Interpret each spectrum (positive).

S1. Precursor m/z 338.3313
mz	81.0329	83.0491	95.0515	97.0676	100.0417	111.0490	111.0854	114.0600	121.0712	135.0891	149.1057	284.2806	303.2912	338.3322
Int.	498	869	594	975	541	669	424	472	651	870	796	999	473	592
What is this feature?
Fragments with one fitting formula: 83.0491 C5H7O+. It comes off at 410 s.

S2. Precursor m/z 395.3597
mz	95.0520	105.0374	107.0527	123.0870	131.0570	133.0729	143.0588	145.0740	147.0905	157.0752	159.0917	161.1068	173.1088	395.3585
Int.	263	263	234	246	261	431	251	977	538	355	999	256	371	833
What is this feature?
Fragments with one fitting formula: 159.0917 C10H11N2+. It comes off at 411 s.

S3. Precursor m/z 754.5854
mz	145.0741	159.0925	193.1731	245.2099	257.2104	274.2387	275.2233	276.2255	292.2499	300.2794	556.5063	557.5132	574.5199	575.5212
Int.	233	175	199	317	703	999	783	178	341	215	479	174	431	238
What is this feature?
Mass differences fit C6H12O6 to 574.5199. It comes off at 411 s.

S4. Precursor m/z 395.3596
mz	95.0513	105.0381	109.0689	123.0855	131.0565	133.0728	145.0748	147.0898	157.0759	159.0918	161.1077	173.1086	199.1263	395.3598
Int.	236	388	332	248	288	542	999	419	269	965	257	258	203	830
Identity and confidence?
Fragments with one fitting formula: 161.1077 C10H13N2+, 159.0918 C10H11N2+, 157.0759 C10H9N2+. It comes off at 413 s.

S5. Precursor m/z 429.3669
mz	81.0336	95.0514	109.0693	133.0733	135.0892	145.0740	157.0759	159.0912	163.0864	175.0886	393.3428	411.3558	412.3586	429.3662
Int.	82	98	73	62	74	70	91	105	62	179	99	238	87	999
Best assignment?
Mass differences fit H2O to 411.3558. Fragments with one fitting formula: 157.0759 C10H9N2+, 81.0336 C5H5O+. It comes off at 415 s.

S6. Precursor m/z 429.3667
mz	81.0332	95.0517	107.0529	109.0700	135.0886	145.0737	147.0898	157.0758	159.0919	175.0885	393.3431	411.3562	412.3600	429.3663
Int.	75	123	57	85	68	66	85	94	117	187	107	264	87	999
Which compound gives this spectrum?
Mass differences fit H2O to 411.3562. Fragments with one fitting formula: 159.0919 C10H11N2+, 157.0758 C10H9N2+, 81.0332 C5H5O+. It comes off at 417 s.

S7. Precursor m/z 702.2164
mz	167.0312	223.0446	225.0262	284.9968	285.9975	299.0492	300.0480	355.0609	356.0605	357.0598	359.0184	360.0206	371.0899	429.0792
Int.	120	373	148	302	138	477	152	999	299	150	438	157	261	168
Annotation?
Ranked ion formulas (unconfirmed): C35H37NNaO13+ (score 0.14, explains 96%). It comes off at 417 s.

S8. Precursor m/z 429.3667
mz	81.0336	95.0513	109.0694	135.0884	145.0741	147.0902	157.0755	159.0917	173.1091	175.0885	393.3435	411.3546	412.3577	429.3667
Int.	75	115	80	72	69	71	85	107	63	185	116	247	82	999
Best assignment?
Mass differences fit H2O to 411.3546. Fragments with one fitting formula: 159.0917 C10H11N2+, 157.0755 C10H9N2+, 81.0336 C5H5O+. It comes off at 418 s.

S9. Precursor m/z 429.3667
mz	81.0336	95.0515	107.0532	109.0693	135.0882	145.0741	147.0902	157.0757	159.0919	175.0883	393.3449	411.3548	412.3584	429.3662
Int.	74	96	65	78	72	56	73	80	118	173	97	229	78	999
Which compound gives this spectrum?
Mass differences fit H2O to 411.3548, 2 H2O to 393.3449. Fragments with one fitting formula: 159.0919 C10H11N2+, 157.0757 C10H9N2+, 81.0336 C5H5O+. It comes off at 420 s.

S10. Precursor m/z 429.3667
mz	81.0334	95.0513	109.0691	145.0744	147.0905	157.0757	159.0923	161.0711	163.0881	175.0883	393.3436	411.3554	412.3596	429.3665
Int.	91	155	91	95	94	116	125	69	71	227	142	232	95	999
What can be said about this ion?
Mass differences fit H2O to 411.3554, 2 H2O to 393.3436. Fragments with one fitting formula: 157.0757 C10H9N2+, 81.0334 C5H5O+. It comes off at 422 s.

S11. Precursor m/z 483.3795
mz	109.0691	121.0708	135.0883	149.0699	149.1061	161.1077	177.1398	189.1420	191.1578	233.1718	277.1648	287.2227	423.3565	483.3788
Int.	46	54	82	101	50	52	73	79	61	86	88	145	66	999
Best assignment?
Mass differences fit C2H4O2 to 423.3565. Fragments with one fitting formula: 161.1077 C10H13N2+. It comes off at 427 s.

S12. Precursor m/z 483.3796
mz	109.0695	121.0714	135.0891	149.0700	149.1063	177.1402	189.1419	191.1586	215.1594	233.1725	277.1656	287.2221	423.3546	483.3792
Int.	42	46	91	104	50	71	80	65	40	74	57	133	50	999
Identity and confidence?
Not annotated. It comes off at 428 s.

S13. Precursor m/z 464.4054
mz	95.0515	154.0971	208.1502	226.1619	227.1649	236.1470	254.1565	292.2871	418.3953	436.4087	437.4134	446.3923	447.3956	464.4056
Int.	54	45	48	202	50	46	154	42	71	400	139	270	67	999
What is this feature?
Mass differences fit CO to 436.4087. Fragments with one fitting formula: 154.0971 C7H12N3O+. It comes off at 429 s.

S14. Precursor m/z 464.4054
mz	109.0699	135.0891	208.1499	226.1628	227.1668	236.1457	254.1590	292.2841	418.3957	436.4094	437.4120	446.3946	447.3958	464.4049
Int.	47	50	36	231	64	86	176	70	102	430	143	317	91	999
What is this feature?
Mass differences fit H2O to 446.3946, CO to 436.4094. It comes off at 430 s.

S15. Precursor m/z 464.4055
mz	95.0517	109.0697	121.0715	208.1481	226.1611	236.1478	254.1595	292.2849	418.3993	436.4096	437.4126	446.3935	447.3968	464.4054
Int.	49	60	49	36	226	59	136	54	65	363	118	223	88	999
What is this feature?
Mass differences fit H2O to 446.3935, CO to 436.4096, CH2O2 to 418.3993. It comes off at 434 s.

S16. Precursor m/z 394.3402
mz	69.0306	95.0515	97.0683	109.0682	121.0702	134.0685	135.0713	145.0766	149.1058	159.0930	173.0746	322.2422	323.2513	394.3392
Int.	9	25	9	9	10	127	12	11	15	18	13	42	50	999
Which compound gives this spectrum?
Unassigned. It comes off at 434 s.

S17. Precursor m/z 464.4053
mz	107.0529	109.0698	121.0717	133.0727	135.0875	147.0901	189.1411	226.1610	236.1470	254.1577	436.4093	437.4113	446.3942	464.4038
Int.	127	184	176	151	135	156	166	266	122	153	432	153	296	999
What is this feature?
Mass differences fit H2O to 446.3942, CO to 436.4093. It comes off at 435 s.

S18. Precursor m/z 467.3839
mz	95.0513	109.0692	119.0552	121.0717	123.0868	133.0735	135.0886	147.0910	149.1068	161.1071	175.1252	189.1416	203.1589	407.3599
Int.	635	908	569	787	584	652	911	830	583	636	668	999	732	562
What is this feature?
Fragments with one fitting formula: 161.1071 C10H13N2+. It comes off at 437 s.

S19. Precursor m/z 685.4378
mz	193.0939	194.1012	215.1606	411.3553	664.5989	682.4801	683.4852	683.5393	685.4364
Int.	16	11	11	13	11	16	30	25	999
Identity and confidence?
Best ion formula, uncertain: C42H63NaO4P+. Another ion of the same compound would help confirm this. It comes off at 440 s.

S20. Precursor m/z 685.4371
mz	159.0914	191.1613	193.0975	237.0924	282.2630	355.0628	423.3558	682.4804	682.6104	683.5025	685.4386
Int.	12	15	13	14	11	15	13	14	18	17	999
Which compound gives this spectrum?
Ion formula C42H63NaO4P+; adduct and structure open. Another ion of the same compound would help confirm this. It comes off at 441 s.

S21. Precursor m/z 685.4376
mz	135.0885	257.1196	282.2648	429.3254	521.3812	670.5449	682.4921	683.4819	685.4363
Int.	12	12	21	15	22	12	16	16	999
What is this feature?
Ion formula C42H63NaO4P+; adduct and structure open. Another ion of the same compound would help confirm this. It comes off at 445 s.

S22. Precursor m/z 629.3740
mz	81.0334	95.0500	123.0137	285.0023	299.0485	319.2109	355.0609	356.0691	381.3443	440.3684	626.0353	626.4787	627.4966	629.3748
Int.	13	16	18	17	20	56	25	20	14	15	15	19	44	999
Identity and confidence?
Best ion formula, uncertain: C38H55NaO4P+. Another ion of the same compound would help confirm this. It comes off at 465 s.

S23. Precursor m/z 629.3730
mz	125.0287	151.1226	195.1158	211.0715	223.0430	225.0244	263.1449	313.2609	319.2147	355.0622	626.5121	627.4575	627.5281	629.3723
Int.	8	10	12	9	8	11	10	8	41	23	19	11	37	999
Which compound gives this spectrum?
Best ion formula, uncertain: C38H55NaO4P+. Another ion of the same compound would help confirm this. It comes off at 466 s.

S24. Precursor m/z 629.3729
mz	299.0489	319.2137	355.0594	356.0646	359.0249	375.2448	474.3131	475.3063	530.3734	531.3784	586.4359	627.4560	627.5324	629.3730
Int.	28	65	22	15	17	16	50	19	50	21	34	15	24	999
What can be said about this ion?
Best ion formula, uncertain: C38H55NaO4P+. Another ion of the same compound would help confirm this. It comes off at 470 s.

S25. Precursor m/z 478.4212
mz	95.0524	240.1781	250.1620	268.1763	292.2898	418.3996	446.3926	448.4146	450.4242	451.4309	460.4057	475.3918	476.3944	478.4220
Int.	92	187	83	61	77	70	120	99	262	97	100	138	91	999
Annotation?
Mass differences fit CO to 450.4242, C2H4O2 to 418.3996. It comes off at 473 s.

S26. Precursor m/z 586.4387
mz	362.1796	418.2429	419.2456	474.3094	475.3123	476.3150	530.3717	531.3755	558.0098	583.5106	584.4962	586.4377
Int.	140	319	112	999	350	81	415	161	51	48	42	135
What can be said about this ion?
Best ion formula, uncertain: C36H61NO3P+. This scan alone may not settle the call. It comes off at 475 s.

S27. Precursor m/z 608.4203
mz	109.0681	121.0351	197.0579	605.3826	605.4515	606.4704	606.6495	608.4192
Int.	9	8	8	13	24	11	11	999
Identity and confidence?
Best ion formula, uncertain: C36H60NNaO3P+. Another ion of the same compound would help confirm this. It comes off at 476 s.

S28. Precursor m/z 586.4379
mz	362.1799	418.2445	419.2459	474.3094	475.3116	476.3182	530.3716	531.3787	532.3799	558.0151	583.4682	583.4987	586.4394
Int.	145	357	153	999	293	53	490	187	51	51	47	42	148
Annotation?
Best ion formula, uncertain: C36H61NO3P+. This scan alone may not settle the call. It comes off at 477 s.

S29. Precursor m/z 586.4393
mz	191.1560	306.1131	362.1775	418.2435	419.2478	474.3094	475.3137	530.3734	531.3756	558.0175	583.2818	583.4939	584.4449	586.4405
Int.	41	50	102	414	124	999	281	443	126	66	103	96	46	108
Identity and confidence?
Best ion formula, uncertain: C36H61NO3P+. This scan alone may not settle the call. It comes off at 478 s.

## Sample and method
Source: Trachymyrmex septentrionalis and its fungal garden
Mass spectrometer: impact HD
Study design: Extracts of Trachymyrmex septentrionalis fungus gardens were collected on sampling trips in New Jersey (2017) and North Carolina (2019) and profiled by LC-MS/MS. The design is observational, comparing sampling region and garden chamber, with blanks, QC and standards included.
Latitude and longitude as deposited: 34.58 N, 78.45 W
Extract: dichloromethane:methanol 2:1
Material: fungus garden
Title: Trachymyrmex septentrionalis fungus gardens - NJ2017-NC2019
